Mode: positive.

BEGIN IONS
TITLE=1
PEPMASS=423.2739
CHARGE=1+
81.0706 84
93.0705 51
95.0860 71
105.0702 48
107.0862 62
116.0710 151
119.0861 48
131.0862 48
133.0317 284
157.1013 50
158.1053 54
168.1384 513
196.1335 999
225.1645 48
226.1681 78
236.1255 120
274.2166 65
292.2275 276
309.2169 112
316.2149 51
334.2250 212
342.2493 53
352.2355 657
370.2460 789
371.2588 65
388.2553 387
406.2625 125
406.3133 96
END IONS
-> Composition C24H39O6+; not identified further. This scan alone may not settle the call. Some main peaks are unassigned, so the spectrum may be mixed. Retention time: 4.7 min.

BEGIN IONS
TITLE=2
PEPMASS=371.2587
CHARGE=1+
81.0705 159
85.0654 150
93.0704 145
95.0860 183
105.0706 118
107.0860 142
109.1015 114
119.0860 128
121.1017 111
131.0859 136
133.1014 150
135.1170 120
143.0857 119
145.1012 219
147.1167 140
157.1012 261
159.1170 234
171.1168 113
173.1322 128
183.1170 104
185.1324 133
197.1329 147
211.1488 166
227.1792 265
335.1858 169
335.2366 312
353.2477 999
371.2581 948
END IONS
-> Likely formula C24H38O5 ([M+H-2H2O]+, ion C24H35O3+). Likely class: Steroids and steroid derivatives. Estimated probability 0.77. Retention time: 4.7 min.
Peaks:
- 81.0705 = C6H9+
- 85.0654 = C5H9O+
- 93.0704 = C7H9+
- 95.0860 = C7H11+
- 105.0706 = C8H9+
- 107.0860 = C8H11+
- 109.1015 = C8H13+
- 119.0860 = C9H11+
- 131.0859 = C10H11+
- 143.0857 = C11H11+
- 145.1012 = C11H13+
- 147.1167 = C11H15+
- 157.1012 = C12H13+
- 159.1170 = C12H15+
- 171.1168 = C13H15+
- 173.1322 = C13H17+ (C11H18O3 lost)
- 183.1170 = C14H15+ (C10H20O3 lost)
- 185.1324 = C14H17+ (C10H18O3 lost)
- 197.1329 = C15H17+ (C9H18O3 lost)
- 211.1488 = C16H19+ (C8H16O3 lost)
- 227.1792 = C17H23+ (C7H12O3 lost)
- 353.2477 = C24H33O2+ (H2O lost)
- 371.2581 = C24H35O3+ (precursor)
Candidates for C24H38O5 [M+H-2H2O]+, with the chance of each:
- CC(CCC(=O)O)C1CCC2C3C(=CC(O)C12C)C1(C)CCC(O)CC1CC3O 0.12
- CC(CCC(=O)O)C1CCC2C3C(=O)C(O)C4CC(O)CCC4(C)C3CCC12C 0.10
- CC(CCC(=O)O)C1CCC2C3C(O)C=C4CC(O)CCC4(C)C3C(O)CC12C 0.03
- something else 0.75

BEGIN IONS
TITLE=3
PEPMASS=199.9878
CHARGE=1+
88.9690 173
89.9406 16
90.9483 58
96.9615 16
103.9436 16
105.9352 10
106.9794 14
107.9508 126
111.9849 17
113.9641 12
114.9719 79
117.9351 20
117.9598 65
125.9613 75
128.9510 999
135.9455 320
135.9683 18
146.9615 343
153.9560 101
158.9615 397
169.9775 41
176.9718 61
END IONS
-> Likely inorganic or metal-containing ion. Estimated probability 0.80. Retention time: 4.7 min.

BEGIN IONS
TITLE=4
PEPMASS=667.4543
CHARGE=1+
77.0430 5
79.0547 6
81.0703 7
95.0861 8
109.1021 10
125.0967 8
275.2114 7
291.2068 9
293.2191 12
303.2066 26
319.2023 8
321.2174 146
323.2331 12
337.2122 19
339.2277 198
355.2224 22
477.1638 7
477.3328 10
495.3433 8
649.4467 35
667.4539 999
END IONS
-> Neutral losses: H2O to 649.4467. Formula: undetermined. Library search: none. Retention time: 4.7 min.

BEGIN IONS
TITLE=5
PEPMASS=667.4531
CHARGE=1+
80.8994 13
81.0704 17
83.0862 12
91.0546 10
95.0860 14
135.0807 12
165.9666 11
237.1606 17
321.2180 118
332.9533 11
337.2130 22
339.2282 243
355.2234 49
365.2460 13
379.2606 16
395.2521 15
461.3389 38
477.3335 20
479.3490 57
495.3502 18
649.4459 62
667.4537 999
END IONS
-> Neutral losses: H2O to 649.4459. Formula candidates: C36H63N2O9+ (83% of fragment height). If right, neutral C36H62N2O9, [M+H]+. Assuming C36H63N2O9+: main product ions: 649.4459 C36H61N2O8+, 479.3490 C27H47N2O5+, 477.3335 C27H45N2O5+, 461.3389 C27H45N2O4+, 379.2606 C21H35N2O4+, 355.2234 C18H31N2O5+, 339.2282 C18H31N2O4+, 337.2130 C18H29N2O4+, 321.2180 C18H29N2O3+, 237.1606 C13H21N2O2+, 135.0807 C9H11O+, 95.0860 C7H11+, 91.0546 C7H7+, 83.0862 C6H11+, 81.0704 C6H9+. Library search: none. Retention time: 4.9 min.

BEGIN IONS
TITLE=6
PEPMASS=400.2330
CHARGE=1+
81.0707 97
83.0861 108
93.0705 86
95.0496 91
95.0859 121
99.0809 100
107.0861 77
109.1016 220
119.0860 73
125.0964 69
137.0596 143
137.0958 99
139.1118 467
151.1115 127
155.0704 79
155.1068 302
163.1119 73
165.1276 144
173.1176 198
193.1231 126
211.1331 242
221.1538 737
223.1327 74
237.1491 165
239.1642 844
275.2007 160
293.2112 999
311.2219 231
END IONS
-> Tentative composition C20H34NO7+. This ion alone may not settle the call. Estimated probability 0.64. Retention time: 4.9 min.
Peaks:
- 81.0707 = C6H9+
- 83.0861 = C6H11+
- 93.0705 = C7H9+
- 95.0496 = C6H7O+
- 95.0859 = C7H11+
- 99.0809 = C6H11O+
- 107.0861 = C8H11+
- 109.1016 = C8H13+
- 119.0860 = C9H11+
- 125.0964 = C8H13O+
- 137.0596 = C8H9O2+
- 137.0958 = C9H13O+
- 139.1118 = C9H15O+
- 151.1115 = C10H15O+
- 155.0704 = C8H11O3+
- 155.1068 = C9H15O2+
- 163.1119 = C11H15O+
- 165.1276 = C11H17O+
- 173.1176 = C9H17O3+
- 193.1231 = C12H17O2+
- 211.1331 = C12H19O3+ (C8H15NO4 lost)
- 221.1538 = C14H21O2+ (C6H13NO5 lost)
- 223.1327 = C13H19O3+ (C7H15NO4 lost)
- 237.1491 = C14H21O3+ (C6H13NO4 lost)
- 239.1642 = C14H23O3+ (C6H11NO4 lost)
- 275.2007 = C18H27O2+ (C2H7NO5 lost)
- 293.2112 = C18H29O3+ (C2H5NO4 lost)
- 311.2219 = C18H31O4+ (C2H3NO3 lost)

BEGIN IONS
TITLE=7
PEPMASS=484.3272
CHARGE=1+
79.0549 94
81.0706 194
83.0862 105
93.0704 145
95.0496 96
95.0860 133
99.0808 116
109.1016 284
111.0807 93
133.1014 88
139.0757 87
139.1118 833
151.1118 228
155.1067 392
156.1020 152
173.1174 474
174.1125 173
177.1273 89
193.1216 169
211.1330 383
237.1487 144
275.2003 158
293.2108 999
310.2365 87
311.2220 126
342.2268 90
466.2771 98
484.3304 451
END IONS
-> By mass alone: 174.1125 C8H16NO3+, 173.1174 C9H17O3+, 156.1020 C8H14NO2+, 155.1067 C9H15O2+, 151.1118 C10H15O+, 139.1118 C9H15O+, 139.0757 C8H11O2+, 111.0807 C7H11O+, 109.1016 C8H13+, 99.0808 C6H11O+, 95.0860 C7H11+, 95.0496 C6H7O+, 93.0704 C7H9+, 83.0862 C6H11+, 81.0706 C6H9+, 79.0549 C6H7+. Formula: undetermined. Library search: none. Retention time: 4.9 min.

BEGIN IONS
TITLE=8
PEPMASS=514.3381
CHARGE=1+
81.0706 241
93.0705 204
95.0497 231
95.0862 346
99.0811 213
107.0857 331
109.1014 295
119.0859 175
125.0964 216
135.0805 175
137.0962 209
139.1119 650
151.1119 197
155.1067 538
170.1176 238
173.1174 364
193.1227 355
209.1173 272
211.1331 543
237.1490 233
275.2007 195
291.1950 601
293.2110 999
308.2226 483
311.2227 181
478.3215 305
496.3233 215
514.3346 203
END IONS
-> Tentative composition C27H48NO8+. Estimated probability 0.69. Retention time: 4.9 min.
Peaks:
- 81.0706 = C6H9+
- 93.0705 = C7H9+
- 95.0497 = C6H7O+
- 95.0862 = C7H11+
- 99.0811 = C6H11O+
- 107.0857 = C8H11+
- 109.1014 = C8H13+
- 119.0859 = C9H11+
- 125.0964 = C8H13O+
- 135.0805 = C9H11O+
- 137.0962 = C9H13O+
- 139.1119 = C9H15O+
- 151.1119 = C10H15O+
- 155.1067 = C9H15O2+
- 170.1176 = C9H16NO2+
- 173.1174 = C9H17O3+
- 193.1227 = C12H17O2+
- 209.1173 = C12H17O3+
- 211.1331 = C12H19O3+
- 237.1490 = C14H21O3+
- 275.2007 = C18H27O2+
- 293.2110 = C18H29O3+
- 308.2226 = C18H30NO3+
- 311.2227 = C18H31O4+
- 514.3346 = C27H48NO8+ (precursor)

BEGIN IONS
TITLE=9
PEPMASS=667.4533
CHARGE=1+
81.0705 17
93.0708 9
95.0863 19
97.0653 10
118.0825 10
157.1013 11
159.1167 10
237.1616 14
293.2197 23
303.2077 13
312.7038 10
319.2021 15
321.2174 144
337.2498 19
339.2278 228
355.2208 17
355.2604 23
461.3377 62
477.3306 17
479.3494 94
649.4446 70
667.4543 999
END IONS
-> Neutral losses: H2O to 649.4446. Formula candidates: C36H63N2O9+ (91% of fragment height). If right, neutral C36H62N2O9, [M+H]+. Assuming C36H63N2O9+: main product ions: 649.4446 C36H61N2O8+, 479.3494 C27H47N2O5+, 461.3377 C27H45N2O4+, 355.2604 C19H35N2O4+, 339.2278 C18H31N2O4+, 337.2498 C19H33N2O3+, 321.2174 C18H29N2O3+, 319.2021 C18H27N2O3+, 303.2077 C18H27N2O2+, 159.1167 C12H15+, 157.1013 C12H13+, 97.0653 C6H9O+, 95.0863 C7H11+, 81.0705 C6H9+. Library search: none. Retention time: 4.9 min.

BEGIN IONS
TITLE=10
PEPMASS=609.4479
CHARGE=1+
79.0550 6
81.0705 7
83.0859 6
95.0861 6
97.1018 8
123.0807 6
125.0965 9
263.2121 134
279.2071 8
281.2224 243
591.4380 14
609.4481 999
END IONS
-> Formula candidates: C34H61N2O7+ (95% of fragment height). If right, neutral C34H60N2O7, [M+H]+. Assuming C34H61N2O7+: main product ions: 591.4380 C34H59N2O6+, 281.2224 C16H29N2O2+, 263.2121 C16H27N2O+. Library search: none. Retention time: 5.0 min.

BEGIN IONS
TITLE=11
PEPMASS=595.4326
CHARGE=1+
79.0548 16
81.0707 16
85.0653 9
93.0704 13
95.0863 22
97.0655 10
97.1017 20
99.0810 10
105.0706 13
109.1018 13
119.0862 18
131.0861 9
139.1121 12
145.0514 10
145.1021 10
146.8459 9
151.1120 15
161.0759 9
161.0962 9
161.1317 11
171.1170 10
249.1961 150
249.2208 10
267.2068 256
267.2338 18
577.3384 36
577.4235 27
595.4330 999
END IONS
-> Neutral losses: H2O to 577.4235. By mass alone: 151.1120 C10H15O+, 119.0862 C9H11+, 105.0706 C8H9+, 97.1017 C7H13+, 93.0704 C7H9+, 79.0548 C6H7+. Formula candidates: C33H59N2O7+ (71% of fragment height). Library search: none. Retention time: 5.0 min.

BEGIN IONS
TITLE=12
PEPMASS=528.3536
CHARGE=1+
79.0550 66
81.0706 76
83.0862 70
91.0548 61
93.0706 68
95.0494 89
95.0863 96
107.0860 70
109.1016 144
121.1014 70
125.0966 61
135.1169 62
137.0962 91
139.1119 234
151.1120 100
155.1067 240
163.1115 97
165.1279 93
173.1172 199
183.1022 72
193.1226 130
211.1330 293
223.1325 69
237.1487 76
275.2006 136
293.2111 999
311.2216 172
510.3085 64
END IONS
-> Formula candidates: C28H50NO8+ (96% of fragment height). Assuming C28H50NO8+: fragments: 311.2216 C18H31O4+, 293.2111 C18H29O3+, 275.2006 C18H27O2+, 237.1487 C14H21O3+, 223.1325 C13H19O3+, 211.1330 C12H19O3+, 193.1226 C12H17O2+, 183.1022 C10H15O3+, 173.1172 C9H17O3+, 165.1279 C11H17O+, 163.1115 C11H15O+, 155.1067 C9H15O2+, 151.1120 C10H15O+, 139.1119 C9H15O+, 137.0962 C9H13O+, 125.0966 C8H13O+, 109.1016 C8H13+, 107.0860 C8H11+, 95.0863 C7H11+, 95.0494 C6H7O+, 93.0706 C7H9+, 91.0548 C7H7+, 83.0862 C6H11+, 81.0706 C6H9+, 79.0550 C6H7+. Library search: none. Retention time: 5.0 min.

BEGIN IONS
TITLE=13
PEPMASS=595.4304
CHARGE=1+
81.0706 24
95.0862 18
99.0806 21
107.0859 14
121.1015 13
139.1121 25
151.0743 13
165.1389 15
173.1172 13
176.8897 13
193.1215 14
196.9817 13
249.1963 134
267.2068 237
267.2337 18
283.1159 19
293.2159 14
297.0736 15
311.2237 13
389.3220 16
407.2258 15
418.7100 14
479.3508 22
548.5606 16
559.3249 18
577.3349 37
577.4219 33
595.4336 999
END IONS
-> Neutral losses: H2O to 577.4219. By mass alone: 165.1389 C10H17N2+, 139.1121 C9H15O+, 107.0859 C8H11+, 99.0806 C6H11O+, 95.0862 C7H11+, 81.0706 C6H9+. Formula: undetermined. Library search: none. Retention time: 5.0 min.

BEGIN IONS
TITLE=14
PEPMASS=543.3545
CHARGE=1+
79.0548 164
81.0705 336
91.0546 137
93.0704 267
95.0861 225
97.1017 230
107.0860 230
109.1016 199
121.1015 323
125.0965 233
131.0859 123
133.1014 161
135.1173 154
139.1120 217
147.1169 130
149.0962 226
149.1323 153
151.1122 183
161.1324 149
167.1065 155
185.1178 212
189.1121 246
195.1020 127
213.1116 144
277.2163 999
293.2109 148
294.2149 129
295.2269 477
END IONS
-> By mass alone: 161.1324 C12H17+, 151.1122 C10H15O+, 149.1323 C11H17+, 149.0962 C10H13O+, 147.1169 C11H15+, 139.1120 C9H15O+, 131.0859 C10H11+, 125.0965 C8H13O+, 109.1016 C8H13+, 107.0860 C8H11+, 97.1017 C7H13+, 95.0861 C7H11+, 93.0704 C7H9+, 91.0546 C7H7+, 81.0705 C6H9+, 79.0548 C6H7+. Formula: undetermined. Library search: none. Retention time: 5.0 min.

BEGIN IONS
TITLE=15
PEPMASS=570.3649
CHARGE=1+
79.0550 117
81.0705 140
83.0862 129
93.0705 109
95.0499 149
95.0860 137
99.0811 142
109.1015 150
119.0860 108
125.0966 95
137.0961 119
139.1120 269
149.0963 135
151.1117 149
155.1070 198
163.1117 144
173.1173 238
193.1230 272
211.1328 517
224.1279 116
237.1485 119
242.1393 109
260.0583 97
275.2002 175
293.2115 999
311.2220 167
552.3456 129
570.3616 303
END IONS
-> By mass alone: 173.1173 C9H17O3+, 163.1117 C11H15O+, 155.1070 C9H15O2+, 151.1117 C10H15O+, 149.0963 C10H13O+, 139.1120 C9H15O+, 137.0961 C9H13O+, 125.0966 C8H13O+, 119.0860 C9H11+, 109.1015 C8H13+, 99.0811 C6H11O+, 95.0860 C7H11+, 95.0499 C6H7O+, 93.0705 C7H9+, 83.0862 C6H11+, 81.0705 C6H9+. Formula: undetermined. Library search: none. Retention time: 5.1 min.

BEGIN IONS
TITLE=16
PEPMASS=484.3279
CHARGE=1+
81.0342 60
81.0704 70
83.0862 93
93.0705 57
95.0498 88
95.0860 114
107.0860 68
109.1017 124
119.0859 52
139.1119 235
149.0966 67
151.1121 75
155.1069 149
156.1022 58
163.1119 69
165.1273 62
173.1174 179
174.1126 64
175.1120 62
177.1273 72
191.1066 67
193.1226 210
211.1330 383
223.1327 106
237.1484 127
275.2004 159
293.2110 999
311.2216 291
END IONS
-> By mass alone: 174.1126 C8H16NO3+, 173.1174 C9H17O3+, 165.1273 C11H17O+, 163.1119 C11H15O+, 156.1022 C8H14NO2+, 155.1069 C9H15O2+, 151.1121 C10H15O+, 149.0966 C10H13O+, 139.1119 C9H15O+, 119.0859 C9H11+, 109.1017 C8H13+, 107.0860 C8H11+, 95.0860 C7H11+, 95.0498 C6H7O+, 93.0705 C7H9+, 83.0862 C6H11+, 81.0704 C6H9+, 81.0342 C5H5O+. Formula candidates: C26H46NO7+ (100% of fragment height). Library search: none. Retention time: 5.1 min.

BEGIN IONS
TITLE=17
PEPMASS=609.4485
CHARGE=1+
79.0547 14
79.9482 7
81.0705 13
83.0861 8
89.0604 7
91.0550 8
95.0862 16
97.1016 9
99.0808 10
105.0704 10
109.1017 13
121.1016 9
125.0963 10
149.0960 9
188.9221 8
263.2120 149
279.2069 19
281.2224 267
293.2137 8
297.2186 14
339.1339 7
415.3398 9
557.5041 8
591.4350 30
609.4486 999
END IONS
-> By mass alone: 95.0862 C7H11+, 81.0705 C6H9+, 79.0547 C6H7+. Formula candidates: C34H61N2O7+ (87% of fragment height). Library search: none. Retention time: 5.1 min.

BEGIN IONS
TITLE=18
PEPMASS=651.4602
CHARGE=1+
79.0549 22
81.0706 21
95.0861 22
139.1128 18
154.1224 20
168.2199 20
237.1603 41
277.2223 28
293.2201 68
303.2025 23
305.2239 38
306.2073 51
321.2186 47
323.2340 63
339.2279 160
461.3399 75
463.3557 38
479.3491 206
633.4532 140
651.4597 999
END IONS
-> By mass alone: 95.0861 C7H11+, 81.0706 C6H9+, 79.0549 C6H7+. Formula: undetermined. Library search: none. Retention time: 5.1 min.

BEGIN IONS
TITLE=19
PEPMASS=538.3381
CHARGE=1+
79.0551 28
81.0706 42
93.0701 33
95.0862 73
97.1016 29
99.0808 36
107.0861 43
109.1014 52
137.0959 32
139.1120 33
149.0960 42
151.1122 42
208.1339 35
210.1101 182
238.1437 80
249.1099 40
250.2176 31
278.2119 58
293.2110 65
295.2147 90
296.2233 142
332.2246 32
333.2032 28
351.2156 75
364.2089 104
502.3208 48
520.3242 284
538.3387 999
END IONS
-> Tentative composition C29H48NO8+. This scan alone may not settle the call. Estimated probability 0.83. Retention time: 5.1 min.
Peaks:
- 79.0551 = C6H7+
- 81.0706 = C6H9+
- 93.0701 = C7H9+
- 95.0862 = C7H11+
- 97.1016 = C7H13+
- 99.0808 = C6H11O+
- 107.0861 = C8H11+
- 109.1014 = C8H13+
- 137.0959 = C9H13O+
- 139.1120 = C9H15O+
- 149.0960 = C10H13O+
- 151.1122 = C10H15O+
- 208.1339 = C12H18NO2+
- 238.1437 = C13H20NO3+
- 250.2176 = C16H28NO+
- 278.2119 = C17H28NO2+
- 293.2110 = C18H29O3+
- 295.2147 = C17H29NO3+•
- 296.2233 = C17H30NO3+
- 538.3387 = C29H48NO8+ (precursor)
Candidates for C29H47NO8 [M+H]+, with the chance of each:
- Sabadine, CC(=O)OC1CCC2(C)C(CCC3C2CC2(O)C4CN5CC(C)CCC5C(C)(O)C4(O)C(O)CC32O)C1O 0.11
- something else 0.89

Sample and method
Sample origin: Mus musculus
Instrument: Q Exactive
Study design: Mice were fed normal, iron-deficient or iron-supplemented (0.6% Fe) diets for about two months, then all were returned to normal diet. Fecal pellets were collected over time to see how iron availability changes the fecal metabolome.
Sample: material: feces; method: C18 reverse phase, ESI positive, Q Exactive, microflow; treatment: iron-supplemented diet (0.6% Fe); extract: methanol-water (4:1); diet phase: returned to normal diet; health: healthy; time: day 75
Project: 09182020 Mouse diet study microflow
